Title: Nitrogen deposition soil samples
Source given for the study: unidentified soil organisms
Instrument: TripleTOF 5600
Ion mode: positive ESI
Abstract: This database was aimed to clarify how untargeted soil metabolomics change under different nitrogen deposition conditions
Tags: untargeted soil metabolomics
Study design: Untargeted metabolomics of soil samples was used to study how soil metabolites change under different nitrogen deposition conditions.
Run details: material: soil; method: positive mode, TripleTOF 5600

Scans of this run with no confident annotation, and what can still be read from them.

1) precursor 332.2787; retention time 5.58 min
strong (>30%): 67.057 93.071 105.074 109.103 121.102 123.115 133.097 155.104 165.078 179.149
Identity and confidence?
Best ion formula, uncertain: C18H38NO4+. A better scan would help confirm this.

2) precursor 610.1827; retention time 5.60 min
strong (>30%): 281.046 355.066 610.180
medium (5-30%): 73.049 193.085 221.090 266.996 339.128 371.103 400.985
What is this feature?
Reads as siloxane background ion. A better scan would help confirm this. Confidence 0.93.

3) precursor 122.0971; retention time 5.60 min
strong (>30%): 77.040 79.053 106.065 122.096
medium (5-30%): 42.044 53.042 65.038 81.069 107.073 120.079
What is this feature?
Ion formula C8H12N+; adduct and structure open. Confidence 1.00.
Peaks:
- m/z 65.038 C5H5+
- m/z 79.053 C6H7+
- m/z 81.069 C6H9+
- m/z 106.065 C7H8N+
- m/z 122.096 C8H12N+ (precursor)

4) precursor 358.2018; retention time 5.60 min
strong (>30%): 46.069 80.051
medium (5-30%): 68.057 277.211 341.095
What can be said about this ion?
Best ion formula, uncertain: C21H28NO4+. Much of the strong signal is not assigned to this ion.

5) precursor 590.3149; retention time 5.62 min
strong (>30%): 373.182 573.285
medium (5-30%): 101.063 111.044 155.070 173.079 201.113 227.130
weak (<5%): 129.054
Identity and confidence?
No confident formula. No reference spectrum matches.

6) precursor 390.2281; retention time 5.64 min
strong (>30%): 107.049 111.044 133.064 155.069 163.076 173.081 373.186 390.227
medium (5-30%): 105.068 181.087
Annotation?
Best ion formula, uncertain: C22H32NO5+. Confidence 0.62.
Peaks:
- m/z 107.049 C7H7O+
- m/z 111.044 C6H7O2+
- m/z 133.064 C9H9O+
- m/z 155.069 C8H11O3+
- m/z 163.076 C10H11O2+
- m/z 173.081 C8H13O4+
- m/z 181.087 C10H13O3+
- m/z 390.227 C22H32NO5+ (precursor)

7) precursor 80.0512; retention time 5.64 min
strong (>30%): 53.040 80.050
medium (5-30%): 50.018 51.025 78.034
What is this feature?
Ion formula C5H6N+; adduct and structure open.

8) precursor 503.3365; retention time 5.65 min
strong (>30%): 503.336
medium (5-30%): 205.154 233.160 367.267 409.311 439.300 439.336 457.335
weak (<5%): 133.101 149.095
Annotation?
Best ion formula, uncertain: C30H47O6+. A better scan would help confirm this.

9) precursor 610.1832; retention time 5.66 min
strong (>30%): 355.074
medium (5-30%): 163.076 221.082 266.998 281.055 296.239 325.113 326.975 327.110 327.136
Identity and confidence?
Reads as siloxane background ion. A better scan would help confirm this. Confidence 0.93.

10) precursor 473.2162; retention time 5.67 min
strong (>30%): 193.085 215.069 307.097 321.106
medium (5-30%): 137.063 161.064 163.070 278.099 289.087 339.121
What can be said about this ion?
Best ion formula, uncertain: C26H33O8+. A better scan would help confirm this. Much of the strong signal is not assigned to this ion.

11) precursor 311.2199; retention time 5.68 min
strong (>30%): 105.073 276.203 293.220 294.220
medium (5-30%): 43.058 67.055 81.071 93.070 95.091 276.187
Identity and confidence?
Best ion formula, uncertain: C18H31O4+. A better scan would help confirm this. Much of the strong signal is not assigned to this ion.

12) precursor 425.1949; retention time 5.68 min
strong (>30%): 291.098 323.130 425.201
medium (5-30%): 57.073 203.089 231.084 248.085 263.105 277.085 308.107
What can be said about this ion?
Likely formula C25H28O6 ([M+H]+, ion C25H29O6+). Confidence 0.71.
Peaks:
- m/z 263.105 C18H15O2+
- m/z 277.085 C18H13O3+
- m/z 323.130 C20H19O4+
- m/z 425.201 C25H29O6+ (precursor)

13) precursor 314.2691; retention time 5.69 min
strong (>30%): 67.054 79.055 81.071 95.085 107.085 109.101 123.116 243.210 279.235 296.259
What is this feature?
Ion formula C18H36NO3+; adduct and structure open. Confidence 1.00.
Peaks:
- m/z 67.054 C5H7+
- m/z 79.055 C6H7+
- m/z 81.071 C6H9+
- m/z 95.085 C7H11+
- m/z 107.085 C8H11+
- m/z 109.101 C8H13+
- m/z 123.116 C9H15+
- m/z 243.210 C18H27+
- m/z 296.259 C18H34NO2+

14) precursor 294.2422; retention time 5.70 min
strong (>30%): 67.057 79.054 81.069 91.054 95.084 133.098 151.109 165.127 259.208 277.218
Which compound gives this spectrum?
Best ion formula, uncertain: C18H32NO2+. Confidence 0.86.
Peaks:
- m/z 79.054 C6H7+
- m/z 81.069 C6H9+
- m/z 91.054 C7H7+
- m/z 165.127 C11H17O+
- m/z 259.208 C18H27O+
- m/z 277.218 C18H29O2+

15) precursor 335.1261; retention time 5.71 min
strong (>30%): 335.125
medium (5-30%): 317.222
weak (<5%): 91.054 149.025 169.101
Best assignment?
Best ion formula, uncertain: C19H20NaO4+.

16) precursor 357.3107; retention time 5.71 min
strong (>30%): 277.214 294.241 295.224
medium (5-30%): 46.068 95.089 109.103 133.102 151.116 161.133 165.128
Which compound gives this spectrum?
Low-mass fragments fit 133.102 C10H13+. No confident formula. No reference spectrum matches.

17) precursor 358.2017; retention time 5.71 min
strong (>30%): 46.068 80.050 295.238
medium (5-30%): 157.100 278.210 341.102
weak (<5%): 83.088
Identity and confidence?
Best ion formula, uncertain: C21H28NO4+. Much of the strong signal is not assigned to this ion.

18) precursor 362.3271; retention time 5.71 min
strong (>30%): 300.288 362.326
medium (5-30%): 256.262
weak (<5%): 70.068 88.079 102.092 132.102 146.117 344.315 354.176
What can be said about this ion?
[M+H]+ of C20H43NO4; a weak lead is CCCCCCCCCCCCN(CCOCCO)CCOCCO or something close to it. Likely class: Organonitrogen compounds. Confidence 0.55.
Ranked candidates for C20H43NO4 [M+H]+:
- CCCCCCCCCCCCN(CCOCCO)CCOCCO 55%
- not listed 45%
Peaks:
- m/z 102.092 C5H12NO+
- m/z 132.102 C6H14NO2+
- m/z 146.117 C7H16NO2+
- m/z 256.262 C16H34NO+
- m/z 300.288 C18H38NO2+
- m/z 344.315 C20H42NO3+
- m/z 362.326 C20H44NO4+ (precursor)

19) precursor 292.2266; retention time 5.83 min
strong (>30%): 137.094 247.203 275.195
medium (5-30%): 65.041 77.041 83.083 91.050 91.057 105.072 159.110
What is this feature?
Ion formula C18H30NO2+; adduct and structure open. Much of the strong signal is not assigned to this ion.

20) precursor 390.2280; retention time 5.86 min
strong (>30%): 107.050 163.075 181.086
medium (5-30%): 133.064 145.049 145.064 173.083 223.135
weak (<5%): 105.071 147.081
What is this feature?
Likely formula C22H28O5 ([M+NH4]+, ion C22H32NO5+). Confidence 0.89.
Ranked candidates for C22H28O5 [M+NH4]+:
- CC(C)OCC(O)COc1ccc(Cc2ccc(OCC3CO3)cc2)cc1 (in silico) 16%
- not listed 84%
Peaks:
- m/z 105.071 C8H9+
- m/z 107.050 C7H7O+
- m/z 133.064 C9H9O+
- m/z 145.049 C6H9O4+
- m/z 145.064 C10H9O+
- m/z 147.081 C10H11O+
- m/z 163.075 C10H11O2+
- m/z 181.086 C10H13O3+

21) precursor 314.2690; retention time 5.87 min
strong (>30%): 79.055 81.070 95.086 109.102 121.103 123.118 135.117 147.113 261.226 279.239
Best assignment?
Ion formula C18H36NO3+; adduct and structure open. Confidence 0.99.
Peaks:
- m/z 79.055 C6H7+
- m/z 81.070 C6H9+
- m/z 95.086 C7H11+
- m/z 109.102 C8H13+
- m/z 123.118 C9H15+
- m/z 135.117 C10H15+

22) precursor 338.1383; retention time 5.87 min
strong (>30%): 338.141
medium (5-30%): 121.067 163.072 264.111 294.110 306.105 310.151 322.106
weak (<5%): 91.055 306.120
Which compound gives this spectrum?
Best ion formula, uncertain: C20H20NO4+.

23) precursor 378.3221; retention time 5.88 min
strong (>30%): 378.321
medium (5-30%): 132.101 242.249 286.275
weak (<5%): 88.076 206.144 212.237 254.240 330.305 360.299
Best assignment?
Likely formula C20H44NO5 ([M]+, ion C20H44NO5+). Confidence 0.79.
Ranked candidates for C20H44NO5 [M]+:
- CCCCCCCCCCCC[N+](CCO)(CC(O)CO)CC(O)CO (in silico) 16%
- not listed 84%
Peaks:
- m/z 88.076 C4H10NO+
- m/z 132.101 C6H14NO2+
- m/z 212.237 C14H30N+
- m/z 242.249 C15H32NO+
- m/z 286.275 C17H36NO2+
- m/z 378.321 C20H44NO5+ (precursor)

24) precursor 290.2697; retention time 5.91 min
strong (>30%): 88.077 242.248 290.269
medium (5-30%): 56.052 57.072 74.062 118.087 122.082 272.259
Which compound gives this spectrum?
Best ion formula, uncertain: C16H36NO3+. Confidence 0.50.
Ranked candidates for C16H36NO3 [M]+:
- dodecyl-hydroxy-bis(2-hydroxyethyl)azanium, CCCCCCCCCCCC[N+](O)(CCO)CCO 43%
- not listed 57%
Peaks:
- m/z 88.077 C4H10NO+
- m/z 118.087 C5H12NO2+
- m/z 122.082 C4H12NO3+
- m/z 242.248 C15H32NO+
- m/z 272.259 C16H34NO2+
- m/z 290.269 C16H36NO3+ (precursor)

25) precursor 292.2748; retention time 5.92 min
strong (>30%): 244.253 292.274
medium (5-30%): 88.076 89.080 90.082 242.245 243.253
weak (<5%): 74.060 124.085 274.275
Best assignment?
Low-mass fragments fit 88.076 C4H10NO+, 74.060 C3H8NO+. No confident formula. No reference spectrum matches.

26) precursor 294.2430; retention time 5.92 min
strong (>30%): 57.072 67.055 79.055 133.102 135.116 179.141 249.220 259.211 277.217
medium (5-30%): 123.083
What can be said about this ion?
Ion formula C18H32NO2+; adduct and structure open. A better scan would help confirm this. Confidence 0.98.
Peaks:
- m/z 67.055 C5H7+
- m/z 79.055 C6H7+
- m/z 133.102 C10H13+
- m/z 135.116 C10H15+
- m/z 249.220 C17H29O+
- m/z 277.217 C18H29O2+

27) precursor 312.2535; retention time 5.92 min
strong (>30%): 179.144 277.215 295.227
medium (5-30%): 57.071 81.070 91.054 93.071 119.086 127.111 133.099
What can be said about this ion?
Likely formula C18H30O3 ([M+NH4]+, ion C18H34NO3+). Confidence 0.79.
Ranked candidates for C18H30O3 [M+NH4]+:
- 7-(5-heptylfuran-2-yl)heptanoic acid, CCCCCCCc1ccc(CCCCCCC(=O)O)o1 14%
- not listed 86%
Peaks:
- m/z 57.071 C4H9+
- m/z 81.070 C6H9+
- m/z 91.054 C7H7+
- m/z 119.086 C9H11+
- m/z 127.111 C8H15O+
- m/z 179.144 C12H19O+
- m/z 277.215 C18H29O2+
- m/z 295.227 C18H31O3+

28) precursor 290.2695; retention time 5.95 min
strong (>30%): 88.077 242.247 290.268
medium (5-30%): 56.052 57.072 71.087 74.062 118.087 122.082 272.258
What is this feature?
[M+H]+ of C16H35NO3; a weak lead is N,N-bis(2-hydroxyethyl)dodecan-1-amine oxide, CCCCCCCCCCCC[N+]([O-])(CCO)CCO or something close to it. Likely class: Organonitrogen compounds. Confidence 0.51.
Ranked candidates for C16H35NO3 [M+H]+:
- N,N-bis(2-hydroxyethyl)dodecan-1-amine oxide, CCCCCCCCCCCC[N+]([O-])(CCO)CCO 51%
- not listed 49%
Peaks:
- m/z 88.077 C4H10NO+
- m/z 118.087 C5H12NO2+
- m/z 122.082 C4H12NO3+
- m/z 242.247 C15H32NO+
- m/z 272.258 C16H34NO2+
- m/z 290.268 C16H36NO3+ (precursor)

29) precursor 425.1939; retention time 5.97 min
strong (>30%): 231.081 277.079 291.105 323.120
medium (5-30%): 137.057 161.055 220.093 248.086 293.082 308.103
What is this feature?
Best ion formula, uncertain: C25H29O6+. A better scan would help confirm this. Much of the strong signal is not assigned to this ion.

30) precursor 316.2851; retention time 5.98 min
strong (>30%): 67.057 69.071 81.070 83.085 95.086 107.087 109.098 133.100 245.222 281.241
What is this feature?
Ion formula C18H38NO3+; adduct and structure open. Much of the strong signal is not assigned to this ion.

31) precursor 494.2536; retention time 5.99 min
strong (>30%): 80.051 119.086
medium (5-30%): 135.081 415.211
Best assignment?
Low-mass fragments fit 119.086 C9H11+, 80.051 C5H6N+. Formula candidates: C29H36NO6+ (100% of fragment height). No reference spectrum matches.

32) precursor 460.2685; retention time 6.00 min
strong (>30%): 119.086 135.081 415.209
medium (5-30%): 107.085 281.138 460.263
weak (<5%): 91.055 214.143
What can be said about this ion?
Precursor loses C2H7N to 415.209. Formula candidates: C26H38NO6+ (81% of fragment height). Assuming C26H38NO6+: peaks explained: 415.209 C24H31O6+, 281.138 C15H21O5+, 214.143 C11H20NO3+, 135.081 C9H11O+, 119.086 C9H11+, 107.085 C8H11+, 91.055 C7H7+. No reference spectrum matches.

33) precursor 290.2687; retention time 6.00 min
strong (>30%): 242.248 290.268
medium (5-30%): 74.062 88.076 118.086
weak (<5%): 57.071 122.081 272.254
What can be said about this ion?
[M+H]+ of C16H35NO3; a weak lead is N,N-bis(2-hydroxyethyl)dodecan-1-amine oxide, CCCCCCCCCCCC[N+]([O-])(CCO)CCO or something close to it. Likely class: Organonitrogen compounds. Confidence 0.51.
Ranked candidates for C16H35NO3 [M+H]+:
- N,N-bis(2-hydroxyethyl)dodecan-1-amine oxide, CCCCCCCCCCCC[N+]([O-])(CCO)CCO 51%
- not listed 49%
Peaks:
- m/z 57.071 C4H9+
- m/z 88.076 C4H10NO+
- m/z 118.086 C5H12NO2+
- m/z 122.081 C4H12NO3+
- m/z 242.248 C15H32NO+
- m/z 290.268 C16H36NO3+ (precursor)

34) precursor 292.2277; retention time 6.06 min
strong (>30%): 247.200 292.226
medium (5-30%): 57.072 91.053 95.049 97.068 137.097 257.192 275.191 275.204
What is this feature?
Best ion formula, uncertain: C18H30NO2+.
